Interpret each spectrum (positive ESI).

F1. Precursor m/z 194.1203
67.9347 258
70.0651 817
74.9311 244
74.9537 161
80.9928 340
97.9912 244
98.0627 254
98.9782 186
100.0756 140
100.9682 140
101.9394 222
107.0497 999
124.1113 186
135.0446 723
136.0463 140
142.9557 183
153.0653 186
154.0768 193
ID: Not annotated. It comes off at 2.2 min.

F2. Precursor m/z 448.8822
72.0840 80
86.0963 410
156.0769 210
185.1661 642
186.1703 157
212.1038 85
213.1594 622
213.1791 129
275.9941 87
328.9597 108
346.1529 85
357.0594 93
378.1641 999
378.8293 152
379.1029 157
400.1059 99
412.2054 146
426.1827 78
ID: Small ions: 156.0769 C6H10N3O2+, 86.0963 C5H12N+. It comes off at 2.7 min.

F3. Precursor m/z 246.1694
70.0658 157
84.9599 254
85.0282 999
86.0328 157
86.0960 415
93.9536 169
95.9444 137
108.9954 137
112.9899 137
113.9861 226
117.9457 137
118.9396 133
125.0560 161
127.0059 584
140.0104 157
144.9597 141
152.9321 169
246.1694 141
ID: Tentative composition C12H24NO4+. Some main peaks are unassigned, so the spectrum may be mixed. It comes off at 2.3 min.

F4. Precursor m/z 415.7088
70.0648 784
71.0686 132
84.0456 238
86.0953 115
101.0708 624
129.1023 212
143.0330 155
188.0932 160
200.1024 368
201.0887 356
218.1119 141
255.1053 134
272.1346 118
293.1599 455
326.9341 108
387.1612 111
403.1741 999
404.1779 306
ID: Small ions: 101.0708 C4H9N2O+, 84.0456 C4H6NO+, 70.0648 C4H8N+. It comes off at 2.9 min.

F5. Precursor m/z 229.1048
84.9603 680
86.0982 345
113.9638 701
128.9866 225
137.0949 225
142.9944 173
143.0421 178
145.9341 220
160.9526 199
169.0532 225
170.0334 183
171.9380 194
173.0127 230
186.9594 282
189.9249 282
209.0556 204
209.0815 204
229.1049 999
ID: Unknown. It comes off at 2.7 min.

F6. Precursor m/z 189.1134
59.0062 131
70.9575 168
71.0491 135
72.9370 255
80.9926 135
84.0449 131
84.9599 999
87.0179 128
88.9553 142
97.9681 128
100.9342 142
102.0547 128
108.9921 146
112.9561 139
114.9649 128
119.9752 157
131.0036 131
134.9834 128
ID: No annotation. It comes off at 2.8 min.

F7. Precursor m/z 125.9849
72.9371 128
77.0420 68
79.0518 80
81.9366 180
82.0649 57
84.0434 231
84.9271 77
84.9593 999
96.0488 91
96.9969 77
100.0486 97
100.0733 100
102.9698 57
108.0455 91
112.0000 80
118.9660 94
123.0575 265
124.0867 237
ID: Unknown. It comes off at 2.8 min.

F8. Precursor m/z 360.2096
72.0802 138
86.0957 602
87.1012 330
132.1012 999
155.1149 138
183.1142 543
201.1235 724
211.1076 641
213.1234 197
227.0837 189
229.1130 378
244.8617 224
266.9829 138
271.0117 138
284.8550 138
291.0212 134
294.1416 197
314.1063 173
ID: Small ions: 86.0957 C5H12N+, 72.0802 C4H10N+. It comes off at 2.8 min.

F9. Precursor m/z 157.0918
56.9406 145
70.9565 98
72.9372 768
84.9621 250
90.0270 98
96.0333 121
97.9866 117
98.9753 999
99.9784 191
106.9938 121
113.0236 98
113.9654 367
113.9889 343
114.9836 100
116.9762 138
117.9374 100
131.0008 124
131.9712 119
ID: Not annotated. It comes off at 2.8 min.

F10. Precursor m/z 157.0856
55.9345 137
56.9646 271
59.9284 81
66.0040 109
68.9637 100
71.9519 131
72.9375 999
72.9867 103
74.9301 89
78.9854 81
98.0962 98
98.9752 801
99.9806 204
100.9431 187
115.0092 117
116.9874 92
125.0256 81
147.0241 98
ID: Unassigned. It comes off at 2.5 min.

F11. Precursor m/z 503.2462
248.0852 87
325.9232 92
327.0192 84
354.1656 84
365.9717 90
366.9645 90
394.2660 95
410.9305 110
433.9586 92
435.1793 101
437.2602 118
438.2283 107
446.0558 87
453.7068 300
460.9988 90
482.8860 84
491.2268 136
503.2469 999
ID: Unknown. It comes off at 2.9 min.

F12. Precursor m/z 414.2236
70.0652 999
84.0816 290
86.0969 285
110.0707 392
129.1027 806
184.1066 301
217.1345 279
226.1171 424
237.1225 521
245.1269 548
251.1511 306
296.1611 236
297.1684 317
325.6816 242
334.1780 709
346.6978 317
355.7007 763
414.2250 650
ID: Small ions: 86.0969 C5H12N+, 84.0816 C5H10N+, 70.0652 C4H8N+. It comes off at 2.7 min.

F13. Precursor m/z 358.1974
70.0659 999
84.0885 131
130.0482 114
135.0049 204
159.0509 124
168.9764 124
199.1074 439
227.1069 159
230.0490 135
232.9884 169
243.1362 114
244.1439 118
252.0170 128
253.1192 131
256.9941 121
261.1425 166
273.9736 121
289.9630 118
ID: The ion is C16H28N3O6+. It comes off at 2.2 min.

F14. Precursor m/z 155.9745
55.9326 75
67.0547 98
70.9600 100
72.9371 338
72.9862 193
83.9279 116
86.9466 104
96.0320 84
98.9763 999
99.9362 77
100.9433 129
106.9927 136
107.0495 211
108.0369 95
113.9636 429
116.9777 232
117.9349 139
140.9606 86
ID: Neutral losses: C2H2O to 113.9636. It comes off at 2.6 min.

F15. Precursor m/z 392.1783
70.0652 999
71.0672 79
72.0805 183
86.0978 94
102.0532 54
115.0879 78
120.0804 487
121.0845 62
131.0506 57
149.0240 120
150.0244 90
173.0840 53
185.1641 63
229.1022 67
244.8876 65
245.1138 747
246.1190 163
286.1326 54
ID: Small ions: 115.0879 C5H11N2O+, 86.0978 C5H12N+, 72.0805 C4H10N+, 70.0652 C4H8N+. It comes off at 2.4 min.

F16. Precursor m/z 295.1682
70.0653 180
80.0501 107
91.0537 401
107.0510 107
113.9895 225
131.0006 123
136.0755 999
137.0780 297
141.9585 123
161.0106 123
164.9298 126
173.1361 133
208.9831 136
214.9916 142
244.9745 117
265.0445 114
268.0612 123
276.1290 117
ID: Small ions: 80.0501 C5H6N+, 70.0653 C4H8N+. It comes off at 2.2 min.

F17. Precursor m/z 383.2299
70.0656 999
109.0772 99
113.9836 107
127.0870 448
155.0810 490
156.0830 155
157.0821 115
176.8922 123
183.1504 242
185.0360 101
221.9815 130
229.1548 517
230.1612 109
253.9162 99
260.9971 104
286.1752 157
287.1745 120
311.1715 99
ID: Likely formula C18H30N4O5 ([M+H]+, ion C18H31N4O5+). It comes off at 2.3 min.
Peak assignments: 70.0656 = C4H8N+; 109.0772 = C6H9N2+; 113.9836 = C3NO4+; 127.0870 = C6H11N2O+; 155.0810 = C7H11N2O2+; 183.1504 = C10H19N2O+; 229.1548 = C11H21N2O3+ (loss of C7H10N2O2); 286.1752 = C13H24N3O4+ (loss of C5H7NO); 311.1715 = C14H23N4O4+ (loss of C4H8O)
Ranked candidates for C18H30N4O5 [M+H]+: CCC(C)C(NC(=O)C1CCCN1C(=O)CN)C(=O)N1CCCC1C(=O)O 9%; CC(C)CC(NC(=O)C1CCCN1C(=O)CNC(=O)C1CCCN1)C(=O)O (in silico) 3%; CCC(C)C(NC(=O)C1CCCN1C(=O)C1CCCN1C(=O)CN)C(=O)O (in silico) 3%; CCC(C)C(NC(=O)C1CCCN1C(=O)CNC(=O)C1CCCN1)C(=O)O (in silico) 3%; other 82%

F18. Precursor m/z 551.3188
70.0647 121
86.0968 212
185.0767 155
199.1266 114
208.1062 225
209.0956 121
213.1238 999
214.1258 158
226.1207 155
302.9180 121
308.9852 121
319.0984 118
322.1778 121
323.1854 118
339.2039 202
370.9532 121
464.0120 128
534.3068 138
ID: Tentative composition C26H43N6O7+. It comes off at 2.4 min.
Peak assignments: 70.0647 = C4H8N+; 86.0968 = C5H12N+; 185.0767 = C4H13N2O6+; 213.1238 = C10H17N2O3+; 322.1778 = C16H24N3O4+; 339.2039 = C16H27N4O4+
Ranked candidates for C26H42N6O7 [M+H]+: CCC(C)C(NC(=O)C(CCC(N)=O)NC(=O)C1CCCN1)C(=O)N1CCCC1C(=O)N1CCCC1C(=O)O (in silico) 11%; other 89%

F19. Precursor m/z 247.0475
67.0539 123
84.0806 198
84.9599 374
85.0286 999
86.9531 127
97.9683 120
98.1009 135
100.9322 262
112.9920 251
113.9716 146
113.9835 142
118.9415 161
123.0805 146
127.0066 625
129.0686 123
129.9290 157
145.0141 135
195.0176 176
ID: Small ions: 85.0286 C4H5O2+, 84.0806 C5H10N+, 67.0539 C5H7+. It comes off at 2.5 min.

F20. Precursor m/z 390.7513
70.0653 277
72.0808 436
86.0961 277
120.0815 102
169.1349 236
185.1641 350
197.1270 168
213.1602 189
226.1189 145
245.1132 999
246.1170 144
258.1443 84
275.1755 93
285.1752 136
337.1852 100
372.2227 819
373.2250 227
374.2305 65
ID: Small ions: 169.1349 C9H17N2O+, 120.0815 C8H10N+, 86.0961 C5H12N+, 72.0808 C4H10N+, 70.0653 C4H8N+. It comes off at 2.5 min.

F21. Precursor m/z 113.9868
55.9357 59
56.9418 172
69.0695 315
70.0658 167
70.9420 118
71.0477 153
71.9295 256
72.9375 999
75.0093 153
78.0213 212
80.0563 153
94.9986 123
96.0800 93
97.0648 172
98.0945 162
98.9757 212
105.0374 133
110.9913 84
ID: Not annotated. It comes off at 2.8 min.

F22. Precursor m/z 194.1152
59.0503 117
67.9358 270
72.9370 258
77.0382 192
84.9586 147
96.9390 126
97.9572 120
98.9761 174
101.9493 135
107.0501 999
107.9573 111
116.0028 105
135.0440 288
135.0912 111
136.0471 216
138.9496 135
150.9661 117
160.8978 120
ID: Small ions: 59.0503 C3H7O+. It comes off at 2.9 min.

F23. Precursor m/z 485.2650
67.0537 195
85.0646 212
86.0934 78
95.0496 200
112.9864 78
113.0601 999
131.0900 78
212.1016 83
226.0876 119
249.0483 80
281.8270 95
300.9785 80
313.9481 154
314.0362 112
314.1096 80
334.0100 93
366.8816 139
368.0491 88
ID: Tentative composition C27H37N2O6+. It comes off at 2.3 min.
Peak assignments: 67.0537 = C5H7+; 85.0646 = C5H9O+; 95.0496 = C6H7O+; 112.9864 = C4HO4+; 113.0601 = C6H9O2+; 226.0876 = C14H12NO2+

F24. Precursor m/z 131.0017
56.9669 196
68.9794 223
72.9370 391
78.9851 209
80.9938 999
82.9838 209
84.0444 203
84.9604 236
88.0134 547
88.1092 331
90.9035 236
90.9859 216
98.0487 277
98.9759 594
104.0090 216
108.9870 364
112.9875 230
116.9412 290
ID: Neutral losses: CH4O to 98.9759, C2H6O to 84.9604. It comes off at 2.5 min.

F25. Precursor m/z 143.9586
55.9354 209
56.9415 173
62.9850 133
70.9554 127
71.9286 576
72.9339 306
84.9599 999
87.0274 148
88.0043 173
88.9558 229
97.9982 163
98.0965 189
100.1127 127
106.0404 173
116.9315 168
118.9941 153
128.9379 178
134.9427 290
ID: Not annotated. It comes off at 2.9 min.

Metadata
Species: Penicillium camemberti
Mass spectrometer: impact
Study design: Cheese-rind fungi were grown alone as monocultures on cheese curd agar and profiled by MS2 metabolomics. The design compares the metabolite profiles of different fungal species and strains, with a methanol blank run alongside.
Sample: medium: cheese curd agar; strain: SAM3; treatment: monoculture (no partner)
Study: Fungi IKproject pooledbiologicalreplicates MS2
